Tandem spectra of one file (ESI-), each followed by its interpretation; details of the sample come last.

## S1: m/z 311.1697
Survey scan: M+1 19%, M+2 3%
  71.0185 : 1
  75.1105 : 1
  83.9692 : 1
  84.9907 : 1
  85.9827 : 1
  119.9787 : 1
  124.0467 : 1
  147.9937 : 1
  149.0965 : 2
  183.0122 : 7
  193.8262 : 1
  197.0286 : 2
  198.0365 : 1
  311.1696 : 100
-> Best ion formula, uncertain: C17H27O3S-. Confidence 0.61. Retention 13.8 min. Energy setting: 30.
Structure candidates for C17H28O3S [M-H]-, most likely first: C11-LAS, CCCCCCC(CCCC)c1ccc(S(=O)(=O)O)cc1 11%; 4-undecan-3-ylbenzenesulfonic acid, CCCCCCCCC(CC)c1ccc(S(=O)(=O)O)cc1 5%; 4-undecylbenzenesulfonic acid, CCCCCCCCCCCc1ccc(S(=O)(=O)O)cc1 5%; something else 79%
Peaks: 311.1696 = C17H27O3S- (precursor); 198.0365 = C9H10O3S-•; 197.0286 = C9H9O3S-; 183.0122 = C8H7O3S-; 149.0965 = C10H13O-

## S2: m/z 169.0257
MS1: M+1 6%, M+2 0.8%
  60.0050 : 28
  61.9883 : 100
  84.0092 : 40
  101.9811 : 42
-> Best ion formula, uncertain: C6H5N2O4-. Confidence 0.78. Retention 14.9 min. Energy setting: 30.
Peaks: 84.0092 = C3H2NO2- loss of C3H3NO2

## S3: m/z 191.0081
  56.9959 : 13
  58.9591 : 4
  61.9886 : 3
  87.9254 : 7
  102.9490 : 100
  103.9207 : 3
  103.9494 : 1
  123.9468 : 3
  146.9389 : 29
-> Best ion formula, uncertain: C6H4N2NaO4-. This ion alone may not settle the call. Much of the strong signal is not assigned to this ion. The spectrum may be mixed. Retention 13.5 min. Energy setting: 30.

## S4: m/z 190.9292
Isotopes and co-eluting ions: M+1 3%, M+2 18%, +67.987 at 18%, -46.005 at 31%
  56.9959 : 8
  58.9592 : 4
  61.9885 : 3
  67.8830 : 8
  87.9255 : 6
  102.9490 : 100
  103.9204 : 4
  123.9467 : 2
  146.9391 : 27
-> Reads as inorganic or metal-containing ion. Confidence 0.80. Retention 13.4 min. Energy setting: 30.

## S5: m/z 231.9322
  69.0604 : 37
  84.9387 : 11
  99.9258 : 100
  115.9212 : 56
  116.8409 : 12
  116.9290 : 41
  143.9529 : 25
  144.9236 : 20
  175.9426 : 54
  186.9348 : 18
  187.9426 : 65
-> Reads as inorganic or metal-containing ion. Confidence 0.80. Retention 14.1 min. Energy setting: 30.

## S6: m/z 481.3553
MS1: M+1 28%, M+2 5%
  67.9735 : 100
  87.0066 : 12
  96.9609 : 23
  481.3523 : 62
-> Best ion formula, uncertain: C28H49O6-. This scan alone may not settle the call. Much of the strong signal is not assigned to this ion. Retention 13.3 min. Energy setting: 30.

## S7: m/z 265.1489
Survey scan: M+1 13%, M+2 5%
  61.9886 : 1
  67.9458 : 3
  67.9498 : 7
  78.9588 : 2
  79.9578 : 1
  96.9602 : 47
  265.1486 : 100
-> Likely Dodecyl sulfate, CCCCCCCCCCCCOS(=O)(=O)O or a close isomer (C12H26O4S, [M-H]-). Confidence 0.71. Retention 13.4 min. Energy setting: 30.
Structure candidates for C12H26O4S [M-H]-, most likely first: Dodecyl sulfate, CCCCCCCCCCCCOS(=O)(=O)O 45%; something else 55%
Peaks: 265.1486 = C12H25O4S- (precursor); 96.9602 = HO4S-

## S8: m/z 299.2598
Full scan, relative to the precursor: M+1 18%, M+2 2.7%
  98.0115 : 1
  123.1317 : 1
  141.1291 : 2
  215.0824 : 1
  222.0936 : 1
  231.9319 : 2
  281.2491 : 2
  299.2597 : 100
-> Ion formula C18H35O3-; adduct and structure open. Retention 14.5 min. Energy setting: 30.

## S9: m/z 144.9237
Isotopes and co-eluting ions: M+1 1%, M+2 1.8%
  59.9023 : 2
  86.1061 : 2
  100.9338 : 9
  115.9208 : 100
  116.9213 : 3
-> Reads as inorganic or metal-containing ion. This scan alone may not settle the call. Confidence 0.78. Retention 15.0 min. Energy setting: 30.

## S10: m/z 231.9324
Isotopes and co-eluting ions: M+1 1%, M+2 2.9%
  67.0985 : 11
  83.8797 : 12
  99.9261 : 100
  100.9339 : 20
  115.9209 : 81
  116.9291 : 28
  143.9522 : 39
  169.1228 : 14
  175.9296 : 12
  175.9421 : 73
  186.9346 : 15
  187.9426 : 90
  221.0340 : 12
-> Reads as inorganic or metal-containing ion. Confidence 0.80. Retention 13.8 min. Energy setting: 30.

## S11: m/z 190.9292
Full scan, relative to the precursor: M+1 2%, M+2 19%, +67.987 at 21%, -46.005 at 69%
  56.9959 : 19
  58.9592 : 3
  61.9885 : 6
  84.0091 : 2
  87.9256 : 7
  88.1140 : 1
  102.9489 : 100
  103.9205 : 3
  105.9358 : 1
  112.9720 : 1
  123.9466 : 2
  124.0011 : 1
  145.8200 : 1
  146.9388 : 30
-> Reads as inorganic or metal-containing ion. Confidence 0.80. Retention 13.7 min. Energy setting: 30.

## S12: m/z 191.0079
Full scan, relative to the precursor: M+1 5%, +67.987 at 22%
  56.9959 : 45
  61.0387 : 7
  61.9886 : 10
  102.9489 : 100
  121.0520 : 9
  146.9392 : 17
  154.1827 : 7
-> Best ion formula, uncertain: C6H4N2NaO4-. This ion alone may not settle the call. Much of the strong signal is not assigned to this ion. Retention 14.5 min. Energy setting: 30.

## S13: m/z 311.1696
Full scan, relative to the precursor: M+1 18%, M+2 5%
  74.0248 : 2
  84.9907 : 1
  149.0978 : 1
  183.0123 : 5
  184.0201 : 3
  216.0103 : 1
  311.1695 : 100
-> Ion C17H27O3S-, likely [M-H]- of C17H28O3S; structure open. Confidence 0.90. Retention 14.3 min. Energy setting: 30.
Structure candidates for C17H28O3S [M-H]-, most likely first: 4-undecylbenzenesulfonic acid, CCCCCCCCCCCc1ccc(S(=O)(=O)O)cc1 11%; 4-undecan-3-ylbenzenesulfonic acid, CCCCCCCCC(CC)c1ccc(S(=O)(=O)O)cc1 8%; 4-undecan-4-ylbenzenesulfonic acid, CCCCCCCC(CCC)c1ccc(S(=O)(=O)O)cc1 (in silico) 3%; something else 78%
Peaks: 311.1695 = C17H27O3S- (precursor); 184.0201 = C8H8O3S-•; 183.0123 = C8H7O3S-; 149.0978 = C10H13O-

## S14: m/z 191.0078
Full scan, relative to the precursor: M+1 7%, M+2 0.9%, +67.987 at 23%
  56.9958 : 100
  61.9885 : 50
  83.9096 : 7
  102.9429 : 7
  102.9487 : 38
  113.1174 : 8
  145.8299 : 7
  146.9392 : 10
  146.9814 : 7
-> Best ion formula, uncertain: C6H4N2NaO4-. This ion alone may not settle the call. Retention 15.0 min. Energy setting: 30.

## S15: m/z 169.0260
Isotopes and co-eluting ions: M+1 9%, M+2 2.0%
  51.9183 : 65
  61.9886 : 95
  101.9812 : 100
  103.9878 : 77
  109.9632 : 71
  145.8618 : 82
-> Best ion formula, uncertain: C6H5N2O4-. Much of the strong signal is not assigned to this ion. Retention 14.1 min. Energy setting: 30.

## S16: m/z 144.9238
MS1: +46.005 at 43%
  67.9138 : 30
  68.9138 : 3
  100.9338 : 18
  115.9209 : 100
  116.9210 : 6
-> Reads as inorganic or metal-containing ion. Confidence 0.80. Retention 14.2 min. Energy setting: 30.

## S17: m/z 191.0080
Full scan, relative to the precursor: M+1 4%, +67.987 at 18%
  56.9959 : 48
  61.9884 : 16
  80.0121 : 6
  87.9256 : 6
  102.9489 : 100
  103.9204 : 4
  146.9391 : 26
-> Best ion formula, uncertain: C6H4N2NaO4-. This ion alone may not settle the call. Much of the strong signal is not assigned to this ion. Retention 14.0 min. Energy setting: 30.

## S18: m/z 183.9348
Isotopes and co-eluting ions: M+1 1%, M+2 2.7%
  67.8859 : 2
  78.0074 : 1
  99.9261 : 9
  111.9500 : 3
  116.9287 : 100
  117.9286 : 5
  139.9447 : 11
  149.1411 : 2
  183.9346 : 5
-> Reads as inorganic or metal-containing ion. Confidence 0.80. Retention 14.8 min. Energy setting: 30.

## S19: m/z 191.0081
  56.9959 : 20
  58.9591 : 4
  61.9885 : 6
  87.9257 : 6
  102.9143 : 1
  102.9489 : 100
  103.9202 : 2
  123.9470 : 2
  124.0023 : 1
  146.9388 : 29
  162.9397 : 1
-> Best ion formula, uncertain: C6H4N2NaO4-. This ion alone may not settle the call. Much of the strong signal is not assigned to this ion. The spectrum may be mixed. Retention 13.7 min. Energy setting: 30.

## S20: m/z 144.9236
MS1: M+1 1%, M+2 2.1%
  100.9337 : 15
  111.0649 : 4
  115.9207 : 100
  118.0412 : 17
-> Reads as inorganic or metal-containing ion. This scan alone may not settle the call. Confidence 0.77. Retention 15.5 min. Energy setting: 30.

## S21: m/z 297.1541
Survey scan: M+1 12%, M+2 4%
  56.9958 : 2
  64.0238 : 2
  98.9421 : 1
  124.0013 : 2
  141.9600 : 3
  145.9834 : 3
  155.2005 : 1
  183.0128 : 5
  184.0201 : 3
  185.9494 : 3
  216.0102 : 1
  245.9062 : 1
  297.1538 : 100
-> Ion formula C16H25O3S-; adduct and structure open. This scan alone may not settle the call. Retention 13.5 min. Energy setting: 30.

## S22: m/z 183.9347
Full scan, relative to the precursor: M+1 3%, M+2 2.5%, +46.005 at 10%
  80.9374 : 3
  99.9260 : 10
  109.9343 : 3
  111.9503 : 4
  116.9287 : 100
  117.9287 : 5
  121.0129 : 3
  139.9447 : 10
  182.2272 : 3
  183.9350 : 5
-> Reads as inorganic or metal-containing ion. Confidence 0.80. Retention 14.5 min. Energy setting: 30.

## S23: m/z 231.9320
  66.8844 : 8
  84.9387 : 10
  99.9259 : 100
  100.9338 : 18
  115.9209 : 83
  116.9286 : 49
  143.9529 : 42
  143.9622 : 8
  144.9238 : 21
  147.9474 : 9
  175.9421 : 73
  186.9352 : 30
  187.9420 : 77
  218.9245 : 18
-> Reads as inorganic or metal-containing ion. Confidence 0.80. Retention 14.8 min. Energy setting: 30.

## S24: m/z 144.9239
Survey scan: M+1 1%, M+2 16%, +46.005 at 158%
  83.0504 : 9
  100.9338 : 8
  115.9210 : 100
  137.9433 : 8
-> Reads as inorganic or metal-containing ion. Confidence 0.80. Retention 13.7 min. Energy setting: 30.

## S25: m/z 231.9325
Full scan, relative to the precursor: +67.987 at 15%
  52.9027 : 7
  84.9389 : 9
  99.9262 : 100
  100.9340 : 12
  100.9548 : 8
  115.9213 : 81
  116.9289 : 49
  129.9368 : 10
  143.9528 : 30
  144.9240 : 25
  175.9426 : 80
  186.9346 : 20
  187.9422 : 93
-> Reads as inorganic or metal-containing ion. Confidence 0.80. Retention 13.3 min. Energy setting: 30.

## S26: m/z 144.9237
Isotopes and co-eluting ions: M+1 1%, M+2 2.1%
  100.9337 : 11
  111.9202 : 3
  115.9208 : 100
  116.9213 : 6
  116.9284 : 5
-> Reads as inorganic or metal-containing ion. Confidence 0.80. Retention 14.7 min. Energy setting: 30.

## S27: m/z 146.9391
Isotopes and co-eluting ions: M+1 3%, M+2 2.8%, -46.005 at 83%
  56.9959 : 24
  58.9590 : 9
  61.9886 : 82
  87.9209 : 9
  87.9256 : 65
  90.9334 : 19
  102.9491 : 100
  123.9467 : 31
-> Reads as inorganic or metal-containing ion. Confidence 0.80. Retention 13.3 min. Energy setting: 30.

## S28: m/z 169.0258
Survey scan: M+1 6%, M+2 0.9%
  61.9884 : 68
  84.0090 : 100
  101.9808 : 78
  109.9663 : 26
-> Best ion formula, uncertain: C6H5N2O4-. Confidence 0.78. Retention 14.6 min. Energy setting: 30.
Peaks: 84.0090 = C3H2NO2- loss of C3H3NO2

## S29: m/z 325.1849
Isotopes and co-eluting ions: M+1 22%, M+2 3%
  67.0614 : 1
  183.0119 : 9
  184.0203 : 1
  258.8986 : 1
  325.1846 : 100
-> Likely Dodecylbenzenesulfonic acid, CCCCCCCCCCCCc1ccc(S(=O)(=O)O)cc1 or a close isomer (C18H30O3S, [M-H]-). Confidence 0.83. Retention 15.1 min. Energy setting: 30.
Structure candidates for C18H30O3S [M-H]-, most likely first: Dodecylbenzenesulfonic acid, CCCCCCCCCCCCc1ccc(S(=O)(=O)O)cc1 48%; 4-dodecan-3-ylbenzenesulfonic acid, CCCCCCCCCC(CC)c1ccc(S(=O)(=O)O)cc1 10%; 2-dodecylbenzenesulfonic acid, CCCCCCCCCCCCc1ccccc1S(=O)(=O)O 3%; something else 39%
Peaks: 325.1846 = C18H29O3S- (precursor); 184.0203 = C8H8O3S-•; 183.0119 = C8H7O3S-

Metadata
Mass spectrometer: Thermo Scientific Q Exactive Plus
